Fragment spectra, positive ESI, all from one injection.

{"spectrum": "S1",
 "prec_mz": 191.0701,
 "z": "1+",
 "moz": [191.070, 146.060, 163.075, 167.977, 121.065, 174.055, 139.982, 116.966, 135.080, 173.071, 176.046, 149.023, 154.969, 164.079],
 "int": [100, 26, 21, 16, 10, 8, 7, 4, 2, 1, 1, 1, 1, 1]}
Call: Tentative composition C11H11O3+. May be an in-source fragment. Observed at 2.4 min.

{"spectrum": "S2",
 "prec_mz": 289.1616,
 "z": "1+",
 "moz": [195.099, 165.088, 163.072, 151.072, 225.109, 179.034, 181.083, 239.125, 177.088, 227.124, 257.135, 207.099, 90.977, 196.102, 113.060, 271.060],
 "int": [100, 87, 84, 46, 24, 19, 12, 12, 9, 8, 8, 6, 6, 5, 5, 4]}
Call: [M+H]+ of C10H20N6O4; a weak lead is COCNc1nc(NCOC)nc(N(CO)COC)n1 or something close to it. Observed at 2.5 min.

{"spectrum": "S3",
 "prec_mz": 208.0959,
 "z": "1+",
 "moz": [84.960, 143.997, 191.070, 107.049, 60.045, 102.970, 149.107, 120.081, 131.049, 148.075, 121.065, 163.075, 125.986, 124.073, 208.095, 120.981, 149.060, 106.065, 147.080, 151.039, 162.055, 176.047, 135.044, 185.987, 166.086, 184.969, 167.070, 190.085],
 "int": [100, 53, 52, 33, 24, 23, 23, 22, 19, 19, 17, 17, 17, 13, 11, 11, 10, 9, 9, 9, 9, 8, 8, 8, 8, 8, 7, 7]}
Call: Tentative composition C11H14NO3+. Observed at 2.5 min.

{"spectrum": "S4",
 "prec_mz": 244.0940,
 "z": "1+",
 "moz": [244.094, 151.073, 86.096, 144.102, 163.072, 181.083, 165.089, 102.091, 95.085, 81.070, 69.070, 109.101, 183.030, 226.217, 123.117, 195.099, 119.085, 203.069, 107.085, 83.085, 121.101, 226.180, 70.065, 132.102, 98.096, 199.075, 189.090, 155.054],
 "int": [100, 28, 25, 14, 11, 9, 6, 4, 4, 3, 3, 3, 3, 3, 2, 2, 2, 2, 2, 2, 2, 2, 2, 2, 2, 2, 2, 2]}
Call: C12H15NNaO3+; most likely C12H15NO3 as [M+Na]+. No structure assigned. Observed at 2.6 min.
Peak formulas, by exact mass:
69.070 C5H9+
70.065 C4H8N+
81.070 C6H9+
83.085 C6H11+
86.096 C5H12N+
95.085 C7H11+
98.096 C6H12N+
102.091 C5H12NO+
107.085 C8H11+
109.101 C8H13+
119.085 C9H11+
121.101 C9H13+
123.117 C9H15+
151.073 C7H12NaO2+ (C5H3NO lost)
163.072 C8H12NaO2+ (C4H3NO lost)
189.090 C12H13O2+ (H2NNaO lost)
203.069 C12H11O3+ (H4NNa lost)
244.094 C12H15NNaO3+ (precursor)

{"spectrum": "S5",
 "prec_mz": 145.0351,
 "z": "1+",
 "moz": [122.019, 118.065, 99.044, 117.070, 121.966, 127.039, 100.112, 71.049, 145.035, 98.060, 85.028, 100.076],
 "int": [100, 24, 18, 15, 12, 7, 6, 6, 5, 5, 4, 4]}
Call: Low-mass fragments fit 99.044 C5H7O2+, 71.049 C4H7O+. Observed at 2.4 min.

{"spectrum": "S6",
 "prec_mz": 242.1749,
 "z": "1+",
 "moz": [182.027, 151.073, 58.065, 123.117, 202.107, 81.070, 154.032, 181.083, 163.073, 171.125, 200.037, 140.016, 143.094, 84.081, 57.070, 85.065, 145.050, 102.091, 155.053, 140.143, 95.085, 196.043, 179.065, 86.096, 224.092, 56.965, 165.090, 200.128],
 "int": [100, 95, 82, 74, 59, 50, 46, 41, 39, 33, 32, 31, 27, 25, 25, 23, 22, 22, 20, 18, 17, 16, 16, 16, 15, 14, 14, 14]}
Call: Tentative composition C13H24NO3+. Much of the strong signal is not assigned to this ion. Observed at 2.6 min.

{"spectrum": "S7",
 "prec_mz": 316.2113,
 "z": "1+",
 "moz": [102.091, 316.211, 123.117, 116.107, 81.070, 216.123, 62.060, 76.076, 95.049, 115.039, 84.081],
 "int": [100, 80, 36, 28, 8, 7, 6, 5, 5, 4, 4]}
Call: [M+H]+ of C16H29NO5; a weak lead is COC(=O)CCC(=O)OCCN1C(C)(C)CC(O)CC1(C)C or something close to it. Class: Fatty Acyls. Observed at 2.4 min.
Peak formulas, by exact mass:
62.060 C2H8NO+
76.076 C3H10NO+
81.070 C6H9+
84.081 C5H10N+
95.049 C6H7O+
102.091 C5H12NO+
115.039 C5H7O3+
116.107 C6H14NO+
123.117 C9H15+
216.123 C10H18NO4+
316.211 C16H30NO5+ (precursor)
Chance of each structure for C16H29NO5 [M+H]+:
COC(=O)CCC(=O)OCCN1C(C)(C)CC(O)CC1(C)C: 0.21
C=C(CC(=O)OC)OOCCN1C(C)(C)CC(O)CC1(C)C: 0.06
COC(=O)CCC(=O)OCCN1C(C)(C)CCC(O)C1(C)C: 0.05
COC(=O)CCC(=O)OC1CC(C)(C)N(CCO)C(C)(C)C1 (in silico): 0.03
not listed: 0.65

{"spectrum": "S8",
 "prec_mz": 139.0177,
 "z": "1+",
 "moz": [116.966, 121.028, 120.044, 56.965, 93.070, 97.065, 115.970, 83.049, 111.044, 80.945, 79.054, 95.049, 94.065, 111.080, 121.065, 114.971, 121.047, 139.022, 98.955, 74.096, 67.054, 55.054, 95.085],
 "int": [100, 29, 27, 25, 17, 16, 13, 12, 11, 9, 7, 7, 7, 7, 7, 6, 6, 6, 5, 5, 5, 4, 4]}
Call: Not annotated. Observed at 2.4 min.

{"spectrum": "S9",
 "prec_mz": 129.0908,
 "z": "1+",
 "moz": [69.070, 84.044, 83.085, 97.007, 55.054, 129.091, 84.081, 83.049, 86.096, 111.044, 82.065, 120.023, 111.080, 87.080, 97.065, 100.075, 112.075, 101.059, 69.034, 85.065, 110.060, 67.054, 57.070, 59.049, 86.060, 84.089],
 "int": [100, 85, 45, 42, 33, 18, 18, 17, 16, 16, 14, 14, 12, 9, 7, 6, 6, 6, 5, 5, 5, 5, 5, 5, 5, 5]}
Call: Neutral losses: H2O to 111.080, CH2O2 to 83.085, C2H6O to 83.049, C2H4O2 to 69.070. Low-mass fragments fit 111.080 C7H11O+, 101.059 C5H9O2+, 100.075 C5H10NO+, 97.065 C6H9O+, 87.080 C5H11O+, 85.065 C5H9O+, 84.081 C5H10N+, 84.044 C4H6NO+, 83.085 C6H11+, 83.049 C5H7O+, 82.065 C5H8N+, 69.070 C5H9+, 69.034 C4H5O+, 55.054 C4H7+. Observed at 2.4 min.

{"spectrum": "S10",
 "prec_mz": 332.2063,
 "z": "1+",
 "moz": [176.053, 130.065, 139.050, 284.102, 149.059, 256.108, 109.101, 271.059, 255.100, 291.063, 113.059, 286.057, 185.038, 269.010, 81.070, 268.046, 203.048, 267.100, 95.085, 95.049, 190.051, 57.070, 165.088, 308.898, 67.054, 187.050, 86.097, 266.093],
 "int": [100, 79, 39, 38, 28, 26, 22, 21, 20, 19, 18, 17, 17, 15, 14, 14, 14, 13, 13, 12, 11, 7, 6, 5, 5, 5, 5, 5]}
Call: Tentative composition C16H30NO6+. A better scan would help confirm this. Much of the strong signal is not assigned to this ion. Observed at 2.5 min.

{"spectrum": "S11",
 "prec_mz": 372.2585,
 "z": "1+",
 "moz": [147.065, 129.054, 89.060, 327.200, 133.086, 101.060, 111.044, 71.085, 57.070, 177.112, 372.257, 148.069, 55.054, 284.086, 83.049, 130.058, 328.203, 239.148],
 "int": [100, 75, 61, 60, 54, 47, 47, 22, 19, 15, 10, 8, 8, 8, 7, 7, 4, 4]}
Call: C16H38NO8+; most likely C16H34O8 as [M+NH4]+. No structure assigned. Class: Organooxygen compounds. A better scan would help confirm this. Observed at 2.4 min.
Peak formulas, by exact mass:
55.054 C4H7+
57.070 C4H9+
71.085 C5H11+
83.049 C5H7O+
89.060 C4H9O2+
101.060 C5H9O2+
111.044 C6H7O2+
129.054 C6H9O3+
133.086 C6H13O3+
147.065 C6H11O4+
177.112 C8H17O4+
239.148 C10H23O6+
327.200 C14H31O8+ (C2H7N lost)
372.257 C16H38NO8+ (precursor)
Chance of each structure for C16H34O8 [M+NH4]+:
CCOCCOCCOCCOCCOCCOCCOCCO: 0.16
not listed: 0.84

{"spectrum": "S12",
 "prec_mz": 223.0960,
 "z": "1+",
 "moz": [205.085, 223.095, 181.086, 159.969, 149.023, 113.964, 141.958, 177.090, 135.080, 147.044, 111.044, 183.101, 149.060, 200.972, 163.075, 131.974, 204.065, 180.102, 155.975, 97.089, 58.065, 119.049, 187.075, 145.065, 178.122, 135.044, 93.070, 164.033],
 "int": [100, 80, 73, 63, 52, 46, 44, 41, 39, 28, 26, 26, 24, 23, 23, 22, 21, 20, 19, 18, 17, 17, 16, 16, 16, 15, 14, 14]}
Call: Neutral losses: H2O to 205.085, C2H2O to 181.086, CH2O2 to 177.090, C2H4O2 to 163.075. Low-mass fragments fit 135.080 C9H11O+, 111.044 C6H7O2+, 93.070 C7H9+, 58.065 C3H8N+. Observed at 2.4 min.

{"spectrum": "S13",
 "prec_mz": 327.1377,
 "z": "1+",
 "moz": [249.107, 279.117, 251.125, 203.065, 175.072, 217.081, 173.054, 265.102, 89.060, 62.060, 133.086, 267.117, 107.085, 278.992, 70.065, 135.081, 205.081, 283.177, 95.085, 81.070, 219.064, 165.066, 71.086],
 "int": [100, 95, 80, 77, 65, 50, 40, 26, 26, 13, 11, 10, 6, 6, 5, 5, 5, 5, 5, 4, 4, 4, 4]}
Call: Tentative composition C10H20N6NaO5+. Observed at 2.6 min.
Peak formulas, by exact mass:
62.060 C2H8NO+
70.065 C4H8N+
71.086 C5H11+
81.070 C6H9+
89.060 C4H9O2+
133.086 C6H13O3+
165.066 C8H9N2O2+
203.065 C5H9N5O4+•
249.107 C8H14N6NaO2+ (C2H6O3 lost)
251.125 C10H15N6O2+ (H5NaO3 lost)
265.102 C8H14N6NaO3+ (C2H6O2 lost)
267.117 C8H16N6NaO3+ (C2H4O2 lost)
279.117 C9H16N6NaO3+ (CH4O2 lost)

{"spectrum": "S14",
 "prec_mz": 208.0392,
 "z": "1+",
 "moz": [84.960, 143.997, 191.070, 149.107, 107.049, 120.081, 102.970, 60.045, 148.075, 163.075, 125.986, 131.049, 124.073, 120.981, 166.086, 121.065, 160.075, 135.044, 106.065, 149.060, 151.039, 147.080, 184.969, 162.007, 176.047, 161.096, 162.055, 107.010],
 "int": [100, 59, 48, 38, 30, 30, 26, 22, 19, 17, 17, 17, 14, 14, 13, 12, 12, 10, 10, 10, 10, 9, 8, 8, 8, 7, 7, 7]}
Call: Probably not a sample metabolite as such: calcium adduct ion, CaC7H10N3O2+. A better scan would help confirm this. Observed at 2.4 min.

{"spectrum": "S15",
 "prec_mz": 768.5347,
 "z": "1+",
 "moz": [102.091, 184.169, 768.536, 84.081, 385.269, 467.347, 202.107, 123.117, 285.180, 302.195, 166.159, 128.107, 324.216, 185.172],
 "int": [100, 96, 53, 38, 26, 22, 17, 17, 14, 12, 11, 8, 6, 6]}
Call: Low-mass fragments fit 166.159 C11H20N+, 128.107 C7H14NO+, 123.117 C9H15+, 102.091 C5H12NO+, 84.081 C5H10N+. Observed at 2.5 min.

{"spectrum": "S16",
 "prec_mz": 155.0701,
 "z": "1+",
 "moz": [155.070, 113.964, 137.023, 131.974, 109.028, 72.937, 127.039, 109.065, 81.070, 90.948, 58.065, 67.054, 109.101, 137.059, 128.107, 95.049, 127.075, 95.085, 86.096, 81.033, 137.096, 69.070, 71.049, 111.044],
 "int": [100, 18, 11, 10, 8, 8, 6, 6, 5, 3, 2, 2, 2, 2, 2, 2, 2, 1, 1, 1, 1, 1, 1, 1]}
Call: Tentative composition C8H11O3+. Observed at 2.6 min.

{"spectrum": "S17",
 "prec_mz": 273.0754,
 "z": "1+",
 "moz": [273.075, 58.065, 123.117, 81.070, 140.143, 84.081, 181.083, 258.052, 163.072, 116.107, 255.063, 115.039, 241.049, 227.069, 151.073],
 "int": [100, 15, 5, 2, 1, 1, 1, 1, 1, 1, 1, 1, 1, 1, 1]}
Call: Tentative composition C15H13O5+. Observed at 2.5 min.

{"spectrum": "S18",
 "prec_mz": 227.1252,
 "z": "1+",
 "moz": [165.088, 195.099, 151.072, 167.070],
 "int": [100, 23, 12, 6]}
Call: Tentative composition C10H20NaO4+. The call may need more than this one scan. Observed at 2.4 min.
Peak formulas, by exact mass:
151.072 C7H12NaO2+ (C3H8O2 lost)
165.088 C8H14NaO2+ (C2H6O2 lost)
195.099 C9H16NaO3+ (CH4O lost)

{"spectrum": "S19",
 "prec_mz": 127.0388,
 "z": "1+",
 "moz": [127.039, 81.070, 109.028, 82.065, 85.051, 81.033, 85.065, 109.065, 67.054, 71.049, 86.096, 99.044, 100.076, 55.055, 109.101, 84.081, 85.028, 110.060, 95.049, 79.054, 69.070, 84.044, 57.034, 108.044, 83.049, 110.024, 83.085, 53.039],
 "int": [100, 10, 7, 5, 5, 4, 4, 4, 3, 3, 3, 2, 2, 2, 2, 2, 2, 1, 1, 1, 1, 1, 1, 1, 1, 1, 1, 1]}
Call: Neutral losses: H2O to 109.028, CO to 99.044, C2H2O to 85.028, CH2O2 to 81.033. Low-mass fragments fit 109.028 C6H5O2+, 99.044 C5H7O2+, 95.049 C6H7O+, 85.028 C4H5O2+, 83.049 C5H7O+, 81.033 C5H5O+, 79.054 C6H7+, 71.049 C4H7O+, 67.054 C5H7+, 57.034 C3H5O+, 55.055 C4H7+, 53.039 C4H5+. Observed at 2.6 min.

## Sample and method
Source: Alternaria
Acquired on: Q Exactive
Time: 3 weeks
Material: fungal culture extract
Method: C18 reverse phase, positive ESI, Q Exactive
Extract: ethyl acetate
Data set: Chemical and Genetic Fungal Diversity
Repository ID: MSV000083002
